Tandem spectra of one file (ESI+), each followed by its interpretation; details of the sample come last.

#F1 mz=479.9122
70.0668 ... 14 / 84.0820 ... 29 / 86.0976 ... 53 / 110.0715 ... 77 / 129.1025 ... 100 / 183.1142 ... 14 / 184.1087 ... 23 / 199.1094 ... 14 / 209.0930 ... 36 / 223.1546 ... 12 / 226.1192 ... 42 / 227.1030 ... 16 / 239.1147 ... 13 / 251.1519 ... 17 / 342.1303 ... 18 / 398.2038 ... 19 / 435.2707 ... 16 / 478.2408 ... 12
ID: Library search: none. Formula: undetermined. Small ions: 86.0976 C5H12N+, 84.0820 C5H10N+, 70.0668 C4H8N+. Possible markers: 86.0976 (leucine or isoleucine immonium), 84.0820 (lysine or pipecolate immonium). RT 3.3 min.

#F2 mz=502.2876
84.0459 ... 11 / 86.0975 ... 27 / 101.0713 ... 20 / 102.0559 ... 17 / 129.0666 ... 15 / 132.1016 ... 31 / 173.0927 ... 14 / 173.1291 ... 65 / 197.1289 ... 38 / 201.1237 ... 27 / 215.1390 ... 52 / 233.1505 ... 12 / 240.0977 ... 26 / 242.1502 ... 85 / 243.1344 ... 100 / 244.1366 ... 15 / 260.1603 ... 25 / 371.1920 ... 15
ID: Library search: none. Formula: undetermined. Small ions: 102.0559 C4H8NO2+, 101.0713 C4H9N2O+, 86.0975 C5H12N+, 84.0459 C4H6NO+. Possible markers: 86.0975 (leucine or isoleucine immonium). RT 3.3 min.

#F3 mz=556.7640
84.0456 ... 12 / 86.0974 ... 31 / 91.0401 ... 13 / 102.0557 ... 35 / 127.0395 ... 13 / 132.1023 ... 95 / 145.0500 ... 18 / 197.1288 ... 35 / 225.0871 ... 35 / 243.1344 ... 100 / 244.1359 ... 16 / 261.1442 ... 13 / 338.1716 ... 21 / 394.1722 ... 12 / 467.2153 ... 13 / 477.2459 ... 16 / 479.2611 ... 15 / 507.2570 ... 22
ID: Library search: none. Formula: undetermined. Small ions: 102.0557 C4H8NO2+, 86.0974 C5H12N+, 84.0456 C4H6NO+. Possible markers: 86.0974 (leucine or isoleucine immonium). RT 3.3 min.

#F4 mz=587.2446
116.0704 ... 9 (C5H10NO2+) / 120.0812 ... 6 (C8H10N+) / 198.0936 ... 6 (C13H12NO+) / 244.1302 ... 9 / 246.1133 ... 6 (C14H16NO3+) / 247.1199 ... 9 (C11H19O6+) / 263.1400 ... 26 (C14H19N2O3+) / 264.1260 ... 12 / 341.1505 ... 100 / 342.1502 ... 22 / 371.1610 ... 13 / 389.1719 ... 33 / 390.1766 ... 7 / 407.1833 ... 27 (C20H27N2O7+ (C6H12O6 lost)) / 426.1768 ... 9 (C20H28NO9+ (C6H11NO4 lost)) / 551.2228 ... 36 (C26H35N2O11+ (2 H2O lost)) / 552.2265 ... 9 / 569.2329 ... 13 (C26H37N2O12+ (H2O lost))
ID: Ion formula probably C26H39N2O13+. RT 3.0 min.

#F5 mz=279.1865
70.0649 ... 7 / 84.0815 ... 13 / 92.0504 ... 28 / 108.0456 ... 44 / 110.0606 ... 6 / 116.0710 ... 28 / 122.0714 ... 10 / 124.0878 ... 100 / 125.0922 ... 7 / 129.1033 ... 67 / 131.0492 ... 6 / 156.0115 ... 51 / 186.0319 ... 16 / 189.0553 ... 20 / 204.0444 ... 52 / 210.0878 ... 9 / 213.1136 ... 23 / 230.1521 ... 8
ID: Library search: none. Formula: undetermined. Small ions: 116.0710 C5H10NO2+, 92.0504 C6H6N+, 84.0815 C5H10N+, 70.0649 C4H8N+. RT 3.0 min.

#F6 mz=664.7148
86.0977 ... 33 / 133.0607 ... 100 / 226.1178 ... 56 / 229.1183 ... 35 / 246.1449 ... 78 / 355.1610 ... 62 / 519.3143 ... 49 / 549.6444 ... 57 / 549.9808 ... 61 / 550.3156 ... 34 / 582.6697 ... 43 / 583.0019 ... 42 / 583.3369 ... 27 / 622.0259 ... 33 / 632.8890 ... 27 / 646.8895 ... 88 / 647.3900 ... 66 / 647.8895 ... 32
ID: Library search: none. Formula: undetermined. Small ions: 86.0977 C5H12N+. Possible markers: 86.0977 (leucine or isoleucine immonium). RT 3.2 min.

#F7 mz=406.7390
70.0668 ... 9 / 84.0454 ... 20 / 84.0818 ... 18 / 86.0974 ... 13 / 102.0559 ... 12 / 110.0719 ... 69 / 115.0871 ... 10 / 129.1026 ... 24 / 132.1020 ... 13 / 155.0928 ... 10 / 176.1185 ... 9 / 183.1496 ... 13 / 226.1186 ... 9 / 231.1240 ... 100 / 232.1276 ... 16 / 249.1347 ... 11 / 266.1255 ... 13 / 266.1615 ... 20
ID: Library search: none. Formula: undetermined. Small ions: 115.0871 C5H11N2O+, 102.0559 C4H8NO2+, 86.0974 C5H12N+, 84.0818 C5H10N+, 84.0454 C4H6NO+. Possible markers: 84.0818 (lysine or pipecolate immonium), 84.0454 (glutamate or glutamine fragment). RT 3.3 min.

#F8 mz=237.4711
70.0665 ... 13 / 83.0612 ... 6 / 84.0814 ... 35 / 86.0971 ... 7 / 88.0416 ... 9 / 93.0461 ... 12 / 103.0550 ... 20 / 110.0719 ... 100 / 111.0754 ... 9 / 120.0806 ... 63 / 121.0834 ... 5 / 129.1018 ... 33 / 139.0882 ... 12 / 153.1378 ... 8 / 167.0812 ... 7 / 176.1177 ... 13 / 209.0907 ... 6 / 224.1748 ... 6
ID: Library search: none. Formula: undetermined. RT 3.2 min.

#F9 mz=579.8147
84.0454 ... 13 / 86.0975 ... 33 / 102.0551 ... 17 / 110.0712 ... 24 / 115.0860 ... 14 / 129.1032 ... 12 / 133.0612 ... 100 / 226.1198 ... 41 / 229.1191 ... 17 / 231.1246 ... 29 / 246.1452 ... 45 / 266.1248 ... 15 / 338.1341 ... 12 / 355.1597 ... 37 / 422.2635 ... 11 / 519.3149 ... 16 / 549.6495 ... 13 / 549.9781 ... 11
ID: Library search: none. Formula: undetermined. Small ions: 115.0860 C5H11N2O+, 102.0551 C4H8NO2+, 86.0975 C5H12N+, 84.0454 C4H6NO+. Possible markers: 86.0975 (leucine or isoleucine immonium). RT 3.1 min.

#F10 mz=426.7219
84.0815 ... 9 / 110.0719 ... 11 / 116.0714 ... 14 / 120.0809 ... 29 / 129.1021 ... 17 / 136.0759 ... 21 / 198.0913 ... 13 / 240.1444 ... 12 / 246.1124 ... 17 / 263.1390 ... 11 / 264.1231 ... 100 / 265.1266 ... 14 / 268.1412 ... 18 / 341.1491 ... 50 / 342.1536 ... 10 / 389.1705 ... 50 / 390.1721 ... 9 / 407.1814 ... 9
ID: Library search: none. Formula: undetermined. Small ions: 116.0714 C5H10NO2+, 84.0815 C5H10N+. RT 3.1 min.

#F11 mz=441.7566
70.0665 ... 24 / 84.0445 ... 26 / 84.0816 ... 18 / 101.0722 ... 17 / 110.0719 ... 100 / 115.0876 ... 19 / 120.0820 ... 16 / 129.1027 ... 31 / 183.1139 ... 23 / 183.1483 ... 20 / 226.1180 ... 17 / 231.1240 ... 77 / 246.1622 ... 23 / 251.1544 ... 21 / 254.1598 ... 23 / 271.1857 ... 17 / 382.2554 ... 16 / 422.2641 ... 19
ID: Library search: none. Formula: undetermined. Small ions: 120.0820 C8H10N+, 115.0876 C5H11N2O+, 101.0722 C4H9N2O+, 84.0816 C5H10N+, 70.0665 C4H8N+. Possible markers: 120.0820 (phenylalanine immonium), 84.0816 (lysine or pipecolate immonium), 70.0665 (proline immonium). RT 3.1 min.

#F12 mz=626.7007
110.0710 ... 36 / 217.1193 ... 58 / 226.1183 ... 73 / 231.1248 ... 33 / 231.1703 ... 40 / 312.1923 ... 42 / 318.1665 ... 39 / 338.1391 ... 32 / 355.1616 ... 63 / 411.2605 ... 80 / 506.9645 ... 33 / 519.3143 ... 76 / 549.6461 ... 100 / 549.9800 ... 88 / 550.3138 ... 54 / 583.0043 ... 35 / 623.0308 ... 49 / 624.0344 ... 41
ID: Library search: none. Formula: undetermined. RT 3.2 min.

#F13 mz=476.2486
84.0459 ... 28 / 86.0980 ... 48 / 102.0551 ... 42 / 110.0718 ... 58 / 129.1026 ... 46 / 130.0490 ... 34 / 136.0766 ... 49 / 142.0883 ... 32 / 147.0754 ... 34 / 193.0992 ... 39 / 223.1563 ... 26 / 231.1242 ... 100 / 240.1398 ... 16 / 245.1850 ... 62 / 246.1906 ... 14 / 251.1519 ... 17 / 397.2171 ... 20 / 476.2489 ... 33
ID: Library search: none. Formula: undetermined. Small ions: 147.0754 C5H11N2O3+, 102.0551 C4H8NO2+, 86.0980 C5H12N+, 84.0459 C4H6NO+. Possible markers: 86.0980 (leucine or isoleucine immonium), 84.0459 (glutamate or glutamine fragment). RT 3.0 min.

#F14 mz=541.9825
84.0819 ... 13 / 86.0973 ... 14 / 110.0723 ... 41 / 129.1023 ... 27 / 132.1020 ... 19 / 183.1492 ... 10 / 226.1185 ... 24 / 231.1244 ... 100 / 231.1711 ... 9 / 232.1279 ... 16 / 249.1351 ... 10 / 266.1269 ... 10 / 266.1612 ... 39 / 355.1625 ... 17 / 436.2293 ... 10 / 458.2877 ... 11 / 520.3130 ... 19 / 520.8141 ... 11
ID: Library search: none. Formula: undetermined. Small ions: 86.0973 C5H12N+, 84.0819 C5H10N+. RT 3.3 min.

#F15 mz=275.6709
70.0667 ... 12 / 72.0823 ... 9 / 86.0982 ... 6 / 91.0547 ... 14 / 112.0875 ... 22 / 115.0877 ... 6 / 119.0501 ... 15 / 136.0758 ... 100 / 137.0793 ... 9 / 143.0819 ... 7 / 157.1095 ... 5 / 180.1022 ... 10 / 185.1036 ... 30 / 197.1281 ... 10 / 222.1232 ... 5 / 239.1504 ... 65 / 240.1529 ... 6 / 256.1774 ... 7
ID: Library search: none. Formula: undetermined. Small ions: 72.0823 C4H10N+, 70.0667 C4H8N+. RT 3.2 min.

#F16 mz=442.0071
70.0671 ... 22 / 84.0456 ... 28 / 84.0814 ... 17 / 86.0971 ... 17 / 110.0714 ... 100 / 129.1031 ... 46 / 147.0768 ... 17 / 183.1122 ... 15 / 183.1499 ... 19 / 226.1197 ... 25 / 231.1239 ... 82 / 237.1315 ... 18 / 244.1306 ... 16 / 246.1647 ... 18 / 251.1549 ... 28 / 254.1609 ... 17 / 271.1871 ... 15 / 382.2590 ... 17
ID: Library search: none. Formula: undetermined. Small ions: 86.0971 C5H12N+, 84.0814 C5H10N+, 84.0456 C4H6NO+. Possible markers: 86.0971 (leucine or isoleucine immonium), 84.0814 (lysine or pipecolate immonium), 84.0456 (glutamate or glutamine fragment). RT 3.1 min.

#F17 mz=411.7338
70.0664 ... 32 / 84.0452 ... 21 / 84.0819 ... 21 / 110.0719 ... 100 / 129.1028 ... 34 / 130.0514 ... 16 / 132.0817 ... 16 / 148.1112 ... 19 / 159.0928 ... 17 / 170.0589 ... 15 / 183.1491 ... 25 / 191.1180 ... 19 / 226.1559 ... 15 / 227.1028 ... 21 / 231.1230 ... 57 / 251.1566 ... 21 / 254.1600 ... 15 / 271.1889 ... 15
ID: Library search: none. Formula: undetermined. Small ions: 132.0817 C9H10N+, 84.0819 C5H10N+, 84.0452 C4H6NO+, 70.0664 C4H8N+. Possible markers: 84.0819 (lysine or pipecolate immonium), 84.0452 (glutamate or glutamine fragment), 70.0664 (proline immonium). RT 3.1 min.

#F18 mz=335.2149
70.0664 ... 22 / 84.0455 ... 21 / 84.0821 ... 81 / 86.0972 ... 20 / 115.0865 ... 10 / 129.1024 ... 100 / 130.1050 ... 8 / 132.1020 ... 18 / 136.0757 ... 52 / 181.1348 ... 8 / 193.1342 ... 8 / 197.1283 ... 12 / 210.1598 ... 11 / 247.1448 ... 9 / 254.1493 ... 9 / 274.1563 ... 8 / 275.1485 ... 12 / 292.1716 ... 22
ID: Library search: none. Formula: undetermined. Small ions: 115.0865 C5H11N2O+, 86.0972 C5H12N+, 84.0821 C5H10N+, 84.0455 C4H6NO+, 70.0664 C4H8N+. Possible markers: 86.0972 (leucine or isoleucine immonium), 84.0821 (lysine or pipecolate immonium), 84.0455 (glutamate or glutamine fragment). RT 3.2 min.

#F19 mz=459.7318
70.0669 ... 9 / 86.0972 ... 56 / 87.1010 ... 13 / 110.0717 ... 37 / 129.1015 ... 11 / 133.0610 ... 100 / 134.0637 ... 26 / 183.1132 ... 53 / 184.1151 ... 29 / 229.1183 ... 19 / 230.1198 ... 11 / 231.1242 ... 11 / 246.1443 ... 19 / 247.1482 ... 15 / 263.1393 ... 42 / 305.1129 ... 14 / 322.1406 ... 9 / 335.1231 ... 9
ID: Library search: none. Formula: undetermined. Small ions: 86.0972 C5H12N+. Possible markers: 86.0972 (leucine or isoleucine immonium). RT 3.2 min.

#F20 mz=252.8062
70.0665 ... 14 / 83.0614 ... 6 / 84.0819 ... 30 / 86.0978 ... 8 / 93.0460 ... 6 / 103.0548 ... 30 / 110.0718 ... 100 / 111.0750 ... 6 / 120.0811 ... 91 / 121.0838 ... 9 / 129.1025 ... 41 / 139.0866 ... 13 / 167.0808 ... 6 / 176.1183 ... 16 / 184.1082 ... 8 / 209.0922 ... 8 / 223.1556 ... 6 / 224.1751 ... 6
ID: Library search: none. Formula: undetermined. RT 3.2 min.

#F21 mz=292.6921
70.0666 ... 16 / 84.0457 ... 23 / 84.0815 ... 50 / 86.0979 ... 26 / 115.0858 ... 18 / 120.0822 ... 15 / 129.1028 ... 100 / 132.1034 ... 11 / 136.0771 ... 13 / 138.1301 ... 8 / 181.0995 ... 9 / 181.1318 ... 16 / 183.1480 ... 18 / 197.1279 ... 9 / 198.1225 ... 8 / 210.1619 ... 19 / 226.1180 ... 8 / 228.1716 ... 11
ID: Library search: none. Formula: undetermined. Small ions: 86.0979 C5H12N+, 84.0815 C5H10N+, 84.0457 C4H6NO+, 70.0666 C4H8N+. Possible markers: 84.0815 (lysine or pipecolate immonium), 84.0457 (glutamate or glutamine fragment), 70.0666 (proline immonium). RT 3.3 min.

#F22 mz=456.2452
86.0975 ... 57 (C5H12N+) / 87.0559 ... 5 (C3H7N2O+) / 110.0717 ... 8 (C5H8N3+) / 116.0353 ... 4 (C4H6NO3+) / 133.0608 ... 100 (C4H9N2O3+) / 134.0632 ... 5 / 183.1133 ... 69 (C9H15N2O2+) / 184.1162 ... 8 / 209.1296 ... 4 / 211.1089 ... 11 (C10H15N2O3+) / 226.1191 ... 5 (C10H16N3O3+) / 229.1179 ... 24 (C10H17N2O4+) / 230.1214 ... 4 / 246.1450 ... 28 (C10H20N3O4+) / 263.1378 ... 5 / 324.1905 ... 6 / 340.1872 ... 4 / 357.2130 ... 5 (C16H29N4O5+ (C4H5NO2 lost))
ID: Likely formula C20H33N5O7 ([M+H]+, ion C20H34N5O7+). RT 3.2 min.
Chance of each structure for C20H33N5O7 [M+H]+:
CC(C)CC(NC(=O)C(NC(=O)C1CCC(=O)N1)C(C)C)C(=O)NC(CC(N)=O)C(=O)O (in silico), p=13%
CCC(C)C(NC(=O)C(NC(=O)C1CCC(=O)N1)C(C)C)C(=O)NC(CC(N)=O)C(=O)O (in silico), p=4%
not listed, p=83%

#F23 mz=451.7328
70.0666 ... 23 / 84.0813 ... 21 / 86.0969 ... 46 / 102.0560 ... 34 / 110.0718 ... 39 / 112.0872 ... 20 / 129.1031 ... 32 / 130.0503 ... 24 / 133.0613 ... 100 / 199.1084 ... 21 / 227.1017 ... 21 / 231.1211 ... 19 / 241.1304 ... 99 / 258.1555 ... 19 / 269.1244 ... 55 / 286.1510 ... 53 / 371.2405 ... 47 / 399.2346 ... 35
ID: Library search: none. Formula: undetermined. Small ions: 130.0503 C5H8NO3+, 102.0560 C4H8NO2+, 86.0969 C5H12N+, 84.0813 C5H10N+, 70.0666 C4H8N+. Possible markers: 86.0969 (leucine or isoleucine immonium), 84.0813 (lysine or pipecolate immonium), 70.0666 (proline immonium). RT 3.1 min.

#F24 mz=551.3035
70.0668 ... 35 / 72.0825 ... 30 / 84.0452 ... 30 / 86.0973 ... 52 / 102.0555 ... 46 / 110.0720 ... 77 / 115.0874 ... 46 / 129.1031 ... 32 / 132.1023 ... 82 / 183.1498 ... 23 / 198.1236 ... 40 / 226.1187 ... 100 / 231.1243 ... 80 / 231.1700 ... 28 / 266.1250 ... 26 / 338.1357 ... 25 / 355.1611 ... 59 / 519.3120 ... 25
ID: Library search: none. Formula: undetermined. Small ions: 115.0874 C5H11N2O+, 102.0555 C4H8NO2+, 86.0973 C5H12N+, 84.0452 C4H6NO+, 70.0668 C4H8N+. Possible markers: 86.0973 (leucine or isoleucine immonium), 84.0452 (glutamate or glutamine fragment), 70.0668 (proline immonium). RT 3.2 min.

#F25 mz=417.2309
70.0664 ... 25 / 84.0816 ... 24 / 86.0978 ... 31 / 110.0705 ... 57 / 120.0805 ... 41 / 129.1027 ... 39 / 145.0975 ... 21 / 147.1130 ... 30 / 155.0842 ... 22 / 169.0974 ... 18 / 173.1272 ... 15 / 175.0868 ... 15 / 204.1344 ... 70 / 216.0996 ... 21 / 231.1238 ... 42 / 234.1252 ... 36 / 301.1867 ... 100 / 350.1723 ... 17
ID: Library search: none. Formula: undetermined. Small ions: 86.0978 C5H12N+, 84.0816 C5H10N+, 70.0664 C4H8N+. Possible markers: 86.0978 (leucine or isoleucine immonium), 84.0816 (lysine or pipecolate immonium), 70.0664 (proline immonium). RT 3.1 min.

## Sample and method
Source given for the study: food metagenome
Instrument: maXis
Preparation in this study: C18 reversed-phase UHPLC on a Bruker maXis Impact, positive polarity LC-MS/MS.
Method: maXis Impact C18 RP-UHPLC positive mode
Setting: food
Material: home made stuffed peppers (cumin, salt, pepper, creamcheese, chedar cheese, mozerella cheese, bacon, jalipino peppers)
Data set: GFOP CMI workshop test data
